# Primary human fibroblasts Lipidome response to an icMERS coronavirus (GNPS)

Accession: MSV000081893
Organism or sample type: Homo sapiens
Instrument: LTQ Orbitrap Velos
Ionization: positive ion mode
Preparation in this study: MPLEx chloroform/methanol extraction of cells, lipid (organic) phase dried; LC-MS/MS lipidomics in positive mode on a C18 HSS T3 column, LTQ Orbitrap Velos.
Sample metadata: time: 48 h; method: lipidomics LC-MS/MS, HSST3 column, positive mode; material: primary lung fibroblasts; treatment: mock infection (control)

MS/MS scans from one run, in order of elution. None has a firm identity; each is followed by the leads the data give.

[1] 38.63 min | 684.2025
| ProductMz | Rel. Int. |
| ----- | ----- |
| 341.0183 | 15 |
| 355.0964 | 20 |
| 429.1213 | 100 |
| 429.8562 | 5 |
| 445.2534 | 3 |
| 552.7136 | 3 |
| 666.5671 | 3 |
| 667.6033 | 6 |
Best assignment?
Reads as siloxane background ion. This scan alone may not settle the call.

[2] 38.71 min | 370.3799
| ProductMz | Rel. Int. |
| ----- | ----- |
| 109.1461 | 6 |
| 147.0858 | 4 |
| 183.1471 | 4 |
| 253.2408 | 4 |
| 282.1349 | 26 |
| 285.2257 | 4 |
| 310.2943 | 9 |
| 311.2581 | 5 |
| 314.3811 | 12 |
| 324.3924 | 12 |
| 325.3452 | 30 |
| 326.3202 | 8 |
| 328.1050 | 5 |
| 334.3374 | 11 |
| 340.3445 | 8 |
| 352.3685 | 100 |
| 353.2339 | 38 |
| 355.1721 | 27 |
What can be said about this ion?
Ion formula probably C22H48N3O+. This scan alone may not settle the call.

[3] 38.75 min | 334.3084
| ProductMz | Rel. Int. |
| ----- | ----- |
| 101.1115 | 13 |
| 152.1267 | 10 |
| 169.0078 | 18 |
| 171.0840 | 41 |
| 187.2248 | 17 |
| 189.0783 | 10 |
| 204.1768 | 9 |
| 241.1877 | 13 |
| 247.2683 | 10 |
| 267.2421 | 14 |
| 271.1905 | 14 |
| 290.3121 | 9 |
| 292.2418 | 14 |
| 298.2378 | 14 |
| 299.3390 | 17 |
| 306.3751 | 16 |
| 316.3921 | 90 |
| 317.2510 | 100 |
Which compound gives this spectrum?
Ion formula probably C22H40NO+. This scan alone may not settle the call.

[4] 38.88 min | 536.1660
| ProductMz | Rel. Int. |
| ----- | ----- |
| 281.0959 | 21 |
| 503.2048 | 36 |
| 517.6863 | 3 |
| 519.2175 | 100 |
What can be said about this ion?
Reads as siloxane background ion. This scan alone may not settle the call.

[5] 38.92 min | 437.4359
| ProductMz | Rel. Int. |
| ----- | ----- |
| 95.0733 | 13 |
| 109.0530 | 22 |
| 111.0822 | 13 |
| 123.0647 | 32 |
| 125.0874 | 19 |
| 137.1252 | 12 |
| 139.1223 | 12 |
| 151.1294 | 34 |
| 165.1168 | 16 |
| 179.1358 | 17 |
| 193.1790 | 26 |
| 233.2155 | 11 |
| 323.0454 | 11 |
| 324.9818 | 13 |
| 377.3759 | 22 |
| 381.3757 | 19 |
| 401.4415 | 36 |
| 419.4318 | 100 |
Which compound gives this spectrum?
The ion is C29H57O2+. This scan alone may not settle the call. Some main peaks are unassigned, so the spectrum may be mixed.

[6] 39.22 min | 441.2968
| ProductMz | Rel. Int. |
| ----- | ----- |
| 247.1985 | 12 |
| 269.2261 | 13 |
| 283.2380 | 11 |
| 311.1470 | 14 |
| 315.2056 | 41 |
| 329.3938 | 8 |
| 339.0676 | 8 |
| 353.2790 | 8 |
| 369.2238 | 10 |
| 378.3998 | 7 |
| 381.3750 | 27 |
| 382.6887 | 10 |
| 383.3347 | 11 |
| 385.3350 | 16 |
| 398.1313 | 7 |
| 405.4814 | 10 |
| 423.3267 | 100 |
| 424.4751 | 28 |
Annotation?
The ion is C26H42NaO4+. Another ion of the same compound would help confirm this.

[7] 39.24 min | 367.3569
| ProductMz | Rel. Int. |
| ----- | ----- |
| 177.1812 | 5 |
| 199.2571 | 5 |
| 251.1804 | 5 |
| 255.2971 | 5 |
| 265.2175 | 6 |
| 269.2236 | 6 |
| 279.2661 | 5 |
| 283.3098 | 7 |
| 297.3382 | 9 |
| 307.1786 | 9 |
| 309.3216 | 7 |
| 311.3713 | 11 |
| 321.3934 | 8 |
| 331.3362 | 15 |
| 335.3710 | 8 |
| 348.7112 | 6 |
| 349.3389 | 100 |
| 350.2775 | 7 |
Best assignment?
The ion is C24H47O2+. This scan alone may not settle the call. Some main peaks are unassigned, so the spectrum may be mixed.

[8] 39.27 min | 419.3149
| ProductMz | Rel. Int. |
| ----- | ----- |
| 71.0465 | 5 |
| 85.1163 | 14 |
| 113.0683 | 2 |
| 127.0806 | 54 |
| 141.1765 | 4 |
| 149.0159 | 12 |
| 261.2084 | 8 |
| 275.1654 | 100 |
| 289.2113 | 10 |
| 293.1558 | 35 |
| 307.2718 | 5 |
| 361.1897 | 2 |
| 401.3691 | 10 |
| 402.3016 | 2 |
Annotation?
Ion formula probably C26H43O4+. Some main peaks are unassigned, so the spectrum may be mixed.

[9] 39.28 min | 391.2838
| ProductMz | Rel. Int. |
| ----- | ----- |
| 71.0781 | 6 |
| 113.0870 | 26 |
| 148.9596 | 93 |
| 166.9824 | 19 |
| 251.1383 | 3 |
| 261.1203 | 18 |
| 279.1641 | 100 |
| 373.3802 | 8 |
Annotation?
Ion formula probably C24H39O4+. This scan alone may not settle the call. Some main peaks are unassigned, so the spectrum may be mixed.

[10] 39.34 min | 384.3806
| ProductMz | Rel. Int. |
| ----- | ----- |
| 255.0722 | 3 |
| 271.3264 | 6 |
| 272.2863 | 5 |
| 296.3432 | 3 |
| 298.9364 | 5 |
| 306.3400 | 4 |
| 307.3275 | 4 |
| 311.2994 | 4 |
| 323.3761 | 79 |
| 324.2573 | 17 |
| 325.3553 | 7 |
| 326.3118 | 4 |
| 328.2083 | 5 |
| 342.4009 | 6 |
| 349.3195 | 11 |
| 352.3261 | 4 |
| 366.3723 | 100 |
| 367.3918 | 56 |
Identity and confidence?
The ion is C24H50NO2+. This scan alone may not settle the call.

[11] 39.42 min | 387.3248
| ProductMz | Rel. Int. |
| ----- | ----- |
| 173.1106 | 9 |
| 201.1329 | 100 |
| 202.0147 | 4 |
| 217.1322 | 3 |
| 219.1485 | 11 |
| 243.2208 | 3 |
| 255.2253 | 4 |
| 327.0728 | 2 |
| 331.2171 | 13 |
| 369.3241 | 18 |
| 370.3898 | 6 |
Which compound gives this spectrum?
The ion is C24H44NaO2+. Another ion of the same compound would help confirm this.

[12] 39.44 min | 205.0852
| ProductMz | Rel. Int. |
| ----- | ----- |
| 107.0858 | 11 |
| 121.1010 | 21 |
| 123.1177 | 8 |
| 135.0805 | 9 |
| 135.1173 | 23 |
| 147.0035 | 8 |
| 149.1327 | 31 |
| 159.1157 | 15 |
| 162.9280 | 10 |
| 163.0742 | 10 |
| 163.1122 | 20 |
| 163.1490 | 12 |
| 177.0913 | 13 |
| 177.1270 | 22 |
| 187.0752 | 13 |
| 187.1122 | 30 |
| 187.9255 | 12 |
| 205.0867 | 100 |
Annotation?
Ion formula probably C12H13O3+.

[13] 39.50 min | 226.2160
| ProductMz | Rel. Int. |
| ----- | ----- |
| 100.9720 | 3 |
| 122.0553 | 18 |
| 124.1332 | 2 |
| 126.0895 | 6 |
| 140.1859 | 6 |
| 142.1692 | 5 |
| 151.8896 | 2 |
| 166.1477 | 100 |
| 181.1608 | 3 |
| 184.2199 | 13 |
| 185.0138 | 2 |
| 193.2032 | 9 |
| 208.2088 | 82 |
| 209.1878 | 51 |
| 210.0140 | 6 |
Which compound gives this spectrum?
Ion formula probably C14H28NO+.

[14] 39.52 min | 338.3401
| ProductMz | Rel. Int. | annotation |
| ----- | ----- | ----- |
| 95.0857 | 13 | C7H11+ |
| 97.1013 | 17 | C7H13+ |
| 100.0758 | 7 | C5H10NO+ |
| 109.1013 | 10 | C8H13+ |
| 111.1170 | 13 | C8H15+ |
| 114.0914 | 11 | C6H12NO+ |
| 121.1013 | 8 | C9H13+ |
| 123.1170 | 7 | C9H15+ |
| 125.0961 | 6 | C8H13O+ |
| 128.1071 | 10 | C7H14NO+ |
| 135.1169 | 12 | C10H15+ |
| 142.1227 | 8 | C8H16NO+ |
| 149.1325 | 12 | C11H17+ |
| 156.1383 | 6 | C9H18NO+ |
| 163.1482 | 7 | C12H19+ |
| 303.3047 | 30 | C22H39+ |
| 321.3153 | 33 | C22H41O+ |
| 338.3418 | 100 | precursor |
Annotation?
A weak lead: FA 22:1 amide, C22H43NO, [M+H]+.

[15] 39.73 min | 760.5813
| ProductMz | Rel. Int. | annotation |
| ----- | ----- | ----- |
| 184.0362 | 100 | C4H11NO5P+ |
| 281.0425 | 28 |  |
| 282.0665 | 11 |  |
| 283.0342 | 16 |  |
| 343.0742 | 5 |  |
| 355.1154 | 5 |  |
| 357.1341 | 4 |  |
| 429.1777 | 9 |  |
| 430.1918 | 6 |  |
| 431.0882 | 18 |  |
| 503.2043 | 11 |  |
| 504.2578 | 19 |  |
| 505.2094 | 33 |  |
| 575.6518 | 8 | C41H83+ |
| 700.7316 | 5 |  |
| 742.1005 | 4 |  |
| 742.7203 | 8 |  |
| 743.4803 | 14 |  |
What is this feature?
Ion formula probably C42H83NO8P+.
